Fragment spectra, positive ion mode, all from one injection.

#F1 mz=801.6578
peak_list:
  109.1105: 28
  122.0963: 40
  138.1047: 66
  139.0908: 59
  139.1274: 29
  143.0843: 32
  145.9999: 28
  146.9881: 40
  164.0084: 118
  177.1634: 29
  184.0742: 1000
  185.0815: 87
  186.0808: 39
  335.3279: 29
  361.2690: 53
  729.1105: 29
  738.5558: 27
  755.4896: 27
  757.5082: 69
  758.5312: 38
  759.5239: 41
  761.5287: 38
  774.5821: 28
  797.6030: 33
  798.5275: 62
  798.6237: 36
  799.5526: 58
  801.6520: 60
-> Tentatively the lipid PC O-38:2 (C46H90NO7P, [M+H]+). What was isolated is the M+1 isotope of that ion. (p = 0.51). Observed at 13.0 min.

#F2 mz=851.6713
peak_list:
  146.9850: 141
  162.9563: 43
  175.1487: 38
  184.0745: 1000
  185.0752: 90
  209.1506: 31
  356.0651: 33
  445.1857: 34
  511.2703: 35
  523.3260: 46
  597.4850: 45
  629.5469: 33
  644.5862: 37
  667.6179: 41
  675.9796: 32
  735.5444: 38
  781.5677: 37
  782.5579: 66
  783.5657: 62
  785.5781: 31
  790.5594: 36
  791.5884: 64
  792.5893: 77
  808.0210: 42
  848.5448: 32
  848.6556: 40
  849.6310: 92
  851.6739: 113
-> Tentatively the lipid PC O-42:5 (C50H92NO7P, [M+H]+). What was isolated is the M+1 isotope of that ion. (p = 0.68). Observed at 12.8 min.

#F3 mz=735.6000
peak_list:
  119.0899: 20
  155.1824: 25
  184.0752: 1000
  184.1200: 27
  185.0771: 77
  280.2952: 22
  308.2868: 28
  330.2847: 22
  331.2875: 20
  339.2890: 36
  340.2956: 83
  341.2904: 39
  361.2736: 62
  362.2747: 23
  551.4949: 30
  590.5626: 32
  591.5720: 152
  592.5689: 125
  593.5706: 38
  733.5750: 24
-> Likely the lipid PC O-32:1 (C40H80NO7P, [M+NH4]+). (p = 0.75). Observed at 9.5 min.
Peak assignments: 184.0752: C12H10NO+ | 361.2736: C23H37O3+ | 592.5689: C38H74NO3+ (loss of C2H10NO4P)

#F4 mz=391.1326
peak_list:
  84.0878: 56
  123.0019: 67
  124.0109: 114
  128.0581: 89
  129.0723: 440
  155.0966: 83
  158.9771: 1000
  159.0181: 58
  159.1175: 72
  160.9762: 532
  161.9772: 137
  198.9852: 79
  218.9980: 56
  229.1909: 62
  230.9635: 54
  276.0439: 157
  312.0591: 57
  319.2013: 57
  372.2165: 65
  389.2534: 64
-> Likely formula C21H24Cl2N2O ([M+H]+, ion C21H25Cl2N2O+). Much of the strong signal is not assigned to this ion. Observed at 5.7 min.

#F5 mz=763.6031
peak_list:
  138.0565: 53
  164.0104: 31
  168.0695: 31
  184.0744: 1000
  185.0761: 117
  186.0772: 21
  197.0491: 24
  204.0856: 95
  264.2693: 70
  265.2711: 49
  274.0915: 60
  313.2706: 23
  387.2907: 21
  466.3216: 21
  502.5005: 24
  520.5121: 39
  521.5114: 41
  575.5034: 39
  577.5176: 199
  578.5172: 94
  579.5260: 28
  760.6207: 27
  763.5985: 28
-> Tentatively the lipid PC 34:0 (C42H84NO8P, [M+H]+). What was isolated is the M+1 isotope of that ion. (p = 0.62). Observed at 7.7 min.

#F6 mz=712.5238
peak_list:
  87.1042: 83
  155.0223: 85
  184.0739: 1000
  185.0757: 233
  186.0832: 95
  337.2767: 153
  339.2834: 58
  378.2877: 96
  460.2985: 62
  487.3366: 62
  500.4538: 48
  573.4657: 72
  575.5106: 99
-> Ion formula probably C38H76NNaO7P+. Another ion of the same compound would help confirm this. (p = 0.69). Observed at 10.5 min.
Peak assignments: 337.2767: C24H35N+• | 573.4657: C33H66O5P+ (loss of C5H10NNaO2)

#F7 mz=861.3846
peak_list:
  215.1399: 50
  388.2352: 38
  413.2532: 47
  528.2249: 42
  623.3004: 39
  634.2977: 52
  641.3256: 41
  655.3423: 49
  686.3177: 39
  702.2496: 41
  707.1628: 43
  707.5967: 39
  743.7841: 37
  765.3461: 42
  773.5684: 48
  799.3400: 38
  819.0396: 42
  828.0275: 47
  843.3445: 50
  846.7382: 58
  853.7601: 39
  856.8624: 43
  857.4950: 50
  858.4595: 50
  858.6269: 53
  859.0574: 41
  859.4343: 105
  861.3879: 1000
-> Ion formula probably C42H62NaO17+. Observed at 3.8 min.

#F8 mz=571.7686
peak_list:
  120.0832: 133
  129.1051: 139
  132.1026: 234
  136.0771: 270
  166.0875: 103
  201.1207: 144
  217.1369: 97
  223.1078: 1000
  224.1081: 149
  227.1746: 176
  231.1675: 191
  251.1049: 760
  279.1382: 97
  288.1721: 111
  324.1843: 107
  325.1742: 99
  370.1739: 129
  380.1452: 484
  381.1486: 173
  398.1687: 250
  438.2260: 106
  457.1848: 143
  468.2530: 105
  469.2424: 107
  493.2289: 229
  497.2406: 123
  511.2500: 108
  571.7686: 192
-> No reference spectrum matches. No confident formula. Low-mass fragments fit 132.1026 C6H14NO2+. Observed at 4.0 min.

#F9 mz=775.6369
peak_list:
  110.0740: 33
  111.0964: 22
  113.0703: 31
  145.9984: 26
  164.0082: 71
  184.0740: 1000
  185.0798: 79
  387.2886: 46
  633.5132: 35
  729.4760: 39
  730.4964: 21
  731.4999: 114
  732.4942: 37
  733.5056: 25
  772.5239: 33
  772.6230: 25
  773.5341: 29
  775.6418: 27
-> Tentatively the lipid PC O-36:1 (C44H88NO7P, [M+H]+). What was isolated is the M+1 isotope of that ion. (p = 0.66). Observed at 13.0 min.

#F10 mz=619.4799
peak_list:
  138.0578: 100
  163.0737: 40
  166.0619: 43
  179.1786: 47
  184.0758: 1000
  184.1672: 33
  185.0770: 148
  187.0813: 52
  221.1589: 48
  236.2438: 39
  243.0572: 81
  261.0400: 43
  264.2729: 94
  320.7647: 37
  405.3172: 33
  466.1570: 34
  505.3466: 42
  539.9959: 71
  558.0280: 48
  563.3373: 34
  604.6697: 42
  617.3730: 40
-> Likely formula C33H67N2O6P ([M+H]+, ion C33H68N2O6P+). Class: Sphingolipids. (p = 0.89). Observed at 8.1 min.
Peak assignments: 184.0758: C12H10NO+

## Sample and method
Source: Homo sapiens
MS platform: maXis
Study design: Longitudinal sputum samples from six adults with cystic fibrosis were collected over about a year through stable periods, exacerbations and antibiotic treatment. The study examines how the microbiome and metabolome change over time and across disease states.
Run details: extract: ethyl acetate and methanol; material: sputum; method: Bruker maXis Impact II, C18 reversed-phase LC-MS/MS; clinical group: cystic fibrosis
Title: Longitudinal CF Sputum Samples
Keywords: Cystic Fibrosis
